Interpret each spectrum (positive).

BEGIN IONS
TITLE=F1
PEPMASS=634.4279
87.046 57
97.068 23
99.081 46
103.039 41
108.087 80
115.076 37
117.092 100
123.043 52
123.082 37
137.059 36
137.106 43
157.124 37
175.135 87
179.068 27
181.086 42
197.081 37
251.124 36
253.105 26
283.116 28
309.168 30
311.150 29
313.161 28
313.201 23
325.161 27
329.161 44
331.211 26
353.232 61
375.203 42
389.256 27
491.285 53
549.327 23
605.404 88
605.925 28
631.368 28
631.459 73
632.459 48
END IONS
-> Small ions: 157.124 C9H17O2+, 123.082 C8H11O+, 117.092 C6H13O2+, 103.039 C4H7O3+, 87.046 C4H7O2+. No formula scored well. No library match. tR 471 s.

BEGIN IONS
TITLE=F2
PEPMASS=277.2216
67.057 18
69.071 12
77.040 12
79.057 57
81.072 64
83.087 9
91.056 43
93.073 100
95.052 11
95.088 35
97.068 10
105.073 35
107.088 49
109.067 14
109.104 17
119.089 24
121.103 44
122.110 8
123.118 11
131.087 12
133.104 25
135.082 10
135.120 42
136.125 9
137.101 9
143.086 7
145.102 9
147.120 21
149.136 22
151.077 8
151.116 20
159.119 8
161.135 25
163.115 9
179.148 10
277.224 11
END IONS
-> Small ions: 69.071 C5H9+. No formula scored well. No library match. tR 405 s.

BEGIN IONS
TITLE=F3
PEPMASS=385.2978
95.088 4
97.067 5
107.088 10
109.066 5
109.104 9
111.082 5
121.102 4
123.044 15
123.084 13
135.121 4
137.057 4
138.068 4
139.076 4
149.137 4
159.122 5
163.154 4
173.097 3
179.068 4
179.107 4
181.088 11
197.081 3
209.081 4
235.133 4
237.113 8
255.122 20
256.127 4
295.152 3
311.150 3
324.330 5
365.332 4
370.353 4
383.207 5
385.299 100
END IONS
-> Small ions: 121.102 C9H13+, 111.082 C7H11O+, 109.066 C7H9O+. No formula scored well. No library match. tR 443 s.

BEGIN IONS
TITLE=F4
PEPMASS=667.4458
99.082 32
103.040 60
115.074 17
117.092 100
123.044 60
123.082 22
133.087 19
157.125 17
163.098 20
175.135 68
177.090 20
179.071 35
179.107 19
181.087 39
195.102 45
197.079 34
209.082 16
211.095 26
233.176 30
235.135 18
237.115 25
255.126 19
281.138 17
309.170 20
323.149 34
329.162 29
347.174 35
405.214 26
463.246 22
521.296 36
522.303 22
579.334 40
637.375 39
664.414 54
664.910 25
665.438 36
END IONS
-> Small ions: 133.087 C6H13O3+, 123.082 C8H11O+, 103.040 C4H7O3+, 99.082 C6H11O+. Often a marker: 133.087 (polyethylene glycol unit); isomers are possible. No formula scored well. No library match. tR 471 s.

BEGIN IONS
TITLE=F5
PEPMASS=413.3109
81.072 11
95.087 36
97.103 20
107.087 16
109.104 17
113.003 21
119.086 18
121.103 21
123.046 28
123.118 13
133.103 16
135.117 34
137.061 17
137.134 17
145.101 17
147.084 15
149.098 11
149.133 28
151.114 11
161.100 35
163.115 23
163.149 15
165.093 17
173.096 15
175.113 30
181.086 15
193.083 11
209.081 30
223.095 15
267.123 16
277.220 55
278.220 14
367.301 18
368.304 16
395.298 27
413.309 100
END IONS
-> Small ions: 165.093 C10H13O2+, 163.149 C12H19+, 149.133 C11H17+, 149.098 C10H13O+, 137.134 C10H17+, 137.061 C8H9O2+, 135.117 C10H15+, 133.103 C10H13+, 123.118 C9H15+, 119.086 C9H11+, 107.087 C8H11+. No formula scored well. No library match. tR 455 s.

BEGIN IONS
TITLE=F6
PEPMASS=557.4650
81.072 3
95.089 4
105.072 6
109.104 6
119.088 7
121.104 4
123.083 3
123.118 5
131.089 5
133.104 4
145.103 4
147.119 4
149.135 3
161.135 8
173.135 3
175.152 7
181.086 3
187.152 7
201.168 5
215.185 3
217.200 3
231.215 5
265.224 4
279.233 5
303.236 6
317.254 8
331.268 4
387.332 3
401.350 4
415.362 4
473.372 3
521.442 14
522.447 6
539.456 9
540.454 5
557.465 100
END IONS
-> Precursor loses H2O to 539.456. Small ions: 145.103 C11H13+, 123.118 C9H15+. No formula scored well. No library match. tR 394 s.

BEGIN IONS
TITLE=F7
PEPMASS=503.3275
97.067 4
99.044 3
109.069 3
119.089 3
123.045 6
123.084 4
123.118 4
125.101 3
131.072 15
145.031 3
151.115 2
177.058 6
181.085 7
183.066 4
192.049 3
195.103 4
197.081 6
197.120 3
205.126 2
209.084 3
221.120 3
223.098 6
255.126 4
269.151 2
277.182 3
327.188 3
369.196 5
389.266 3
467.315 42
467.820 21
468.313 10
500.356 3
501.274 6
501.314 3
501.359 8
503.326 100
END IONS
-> Small ions: 131.072 C6H11O3+, 123.118 C9H15+. No formula scored well. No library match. tR 433 s.

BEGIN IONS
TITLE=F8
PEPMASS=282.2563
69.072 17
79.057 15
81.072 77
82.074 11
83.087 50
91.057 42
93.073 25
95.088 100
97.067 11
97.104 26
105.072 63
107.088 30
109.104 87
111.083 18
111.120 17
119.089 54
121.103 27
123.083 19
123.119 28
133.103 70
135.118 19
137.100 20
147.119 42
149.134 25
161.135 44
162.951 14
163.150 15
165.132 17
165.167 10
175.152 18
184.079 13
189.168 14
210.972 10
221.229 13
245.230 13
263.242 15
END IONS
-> Small ions: 163.150 C12H19+, 149.134 C11H17+, 135.118 C10H15+, 121.103 C9H13+. No formula scored well. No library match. tR 408 s.

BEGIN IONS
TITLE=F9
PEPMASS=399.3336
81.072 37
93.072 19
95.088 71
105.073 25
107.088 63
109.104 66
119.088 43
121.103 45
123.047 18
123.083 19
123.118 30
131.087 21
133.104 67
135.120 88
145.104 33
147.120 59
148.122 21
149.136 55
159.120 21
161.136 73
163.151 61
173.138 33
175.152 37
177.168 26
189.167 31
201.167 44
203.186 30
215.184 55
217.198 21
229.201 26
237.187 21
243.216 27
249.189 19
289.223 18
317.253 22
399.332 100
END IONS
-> Small ions: 131.087 C10H11+, 123.118 C9H15+. No formula scored well. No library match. tR 415 s.

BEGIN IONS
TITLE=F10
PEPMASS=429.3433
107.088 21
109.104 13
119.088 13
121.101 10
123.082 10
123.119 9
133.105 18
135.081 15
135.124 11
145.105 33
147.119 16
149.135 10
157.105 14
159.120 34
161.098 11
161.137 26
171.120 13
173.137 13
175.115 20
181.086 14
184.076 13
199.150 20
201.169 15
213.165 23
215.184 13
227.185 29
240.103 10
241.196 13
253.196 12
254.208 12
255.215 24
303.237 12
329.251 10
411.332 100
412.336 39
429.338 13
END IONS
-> Precursor loses H2O to 411.332. Small ions: 121.101 C9H13+. No formula scored well. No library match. tR 378 s.

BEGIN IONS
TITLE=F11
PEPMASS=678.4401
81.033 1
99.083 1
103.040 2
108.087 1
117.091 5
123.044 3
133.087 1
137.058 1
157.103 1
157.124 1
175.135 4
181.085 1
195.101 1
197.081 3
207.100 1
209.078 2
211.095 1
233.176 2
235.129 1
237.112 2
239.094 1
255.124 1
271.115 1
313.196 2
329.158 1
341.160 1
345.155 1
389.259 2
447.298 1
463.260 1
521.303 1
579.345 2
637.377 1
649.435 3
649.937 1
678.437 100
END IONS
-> Small ions: 157.124 C9H17O2+, 157.103 C12H13+, 133.087 C6H13O3+, 103.040 C4H7O3+. Often a marker: 133.087 (polyethylene glycol unit); isomers are possible. No formula scored well. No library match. tR 470 s.

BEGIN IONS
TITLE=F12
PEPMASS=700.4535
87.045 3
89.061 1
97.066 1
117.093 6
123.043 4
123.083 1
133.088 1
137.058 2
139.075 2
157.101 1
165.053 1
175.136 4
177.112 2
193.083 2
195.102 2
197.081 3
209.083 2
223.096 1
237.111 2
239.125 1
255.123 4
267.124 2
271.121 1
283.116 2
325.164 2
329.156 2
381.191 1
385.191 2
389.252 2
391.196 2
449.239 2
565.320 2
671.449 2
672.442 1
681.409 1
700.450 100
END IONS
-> Small ions: 157.101 C12H13+, 117.093 C6H13O2+, 97.066 C6H9O+, 89.061 C4H9O2+, 87.045 C4H7O2+. Often a marker: 89.061 (polyethylene glycol unit); isomers are possible. No formula scored well. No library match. tR 469 s.

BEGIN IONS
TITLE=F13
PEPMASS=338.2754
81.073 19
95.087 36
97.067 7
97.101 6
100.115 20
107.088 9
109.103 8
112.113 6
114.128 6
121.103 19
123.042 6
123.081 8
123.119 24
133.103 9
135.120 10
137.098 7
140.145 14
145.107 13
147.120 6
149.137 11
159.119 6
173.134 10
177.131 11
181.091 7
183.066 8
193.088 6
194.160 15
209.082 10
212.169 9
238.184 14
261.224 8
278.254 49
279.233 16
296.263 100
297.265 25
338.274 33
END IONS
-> Precursor loses C2H4O2 to 278.254. Small ions: 133.103 C10H13+, 121.103 C9H13+, 114.128 C7H16N+, 112.113 C7H14N+. No formula scored well. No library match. tR 421 s.

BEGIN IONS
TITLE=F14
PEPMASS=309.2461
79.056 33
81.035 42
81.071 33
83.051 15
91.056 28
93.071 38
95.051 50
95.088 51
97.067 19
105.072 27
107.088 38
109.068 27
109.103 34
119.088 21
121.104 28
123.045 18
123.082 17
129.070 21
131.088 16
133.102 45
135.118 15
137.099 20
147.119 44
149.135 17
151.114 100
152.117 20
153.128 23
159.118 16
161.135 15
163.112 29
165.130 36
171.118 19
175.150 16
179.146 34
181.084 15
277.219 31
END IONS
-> Ion formula C19H33O3+; adduct and structure open. This scan alone may not settle the call. tR 461 s.

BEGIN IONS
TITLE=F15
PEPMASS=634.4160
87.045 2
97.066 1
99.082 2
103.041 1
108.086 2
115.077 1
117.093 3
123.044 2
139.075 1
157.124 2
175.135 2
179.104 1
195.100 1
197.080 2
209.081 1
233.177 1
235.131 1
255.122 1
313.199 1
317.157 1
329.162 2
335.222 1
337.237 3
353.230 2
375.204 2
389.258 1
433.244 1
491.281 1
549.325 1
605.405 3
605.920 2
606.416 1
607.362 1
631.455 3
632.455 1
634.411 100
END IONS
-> Small ions: 157.124 C9H17O2+, 117.093 C6H13O2+, 115.077 C6H11O2+, 99.082 C6H11O+, 97.066 C6H9O+, 87.045 C4H7O2+. No formula scored well. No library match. tR 472 s.

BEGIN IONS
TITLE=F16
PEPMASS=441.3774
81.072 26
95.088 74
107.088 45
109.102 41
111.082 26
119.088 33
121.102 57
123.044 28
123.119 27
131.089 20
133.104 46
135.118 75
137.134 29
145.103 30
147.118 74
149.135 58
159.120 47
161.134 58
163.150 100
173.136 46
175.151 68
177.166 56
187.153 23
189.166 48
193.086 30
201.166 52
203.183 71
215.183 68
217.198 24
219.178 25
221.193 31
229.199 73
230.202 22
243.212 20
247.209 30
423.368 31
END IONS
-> Best ion formula, uncertain: C30H49O2+. This scan alone may not settle the call. Much of the strong signal is not assigned to this ion. tR 442 s.

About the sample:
Source: Mus musculus
Acquired on: maXis
Preparation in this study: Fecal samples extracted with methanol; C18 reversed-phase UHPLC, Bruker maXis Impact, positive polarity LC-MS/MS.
This injection: extract: methanol; material: feces; method: C18 RP-UHPLC, positive mode, maXis Impact
Title: SEED Mouse Fecal
Accession: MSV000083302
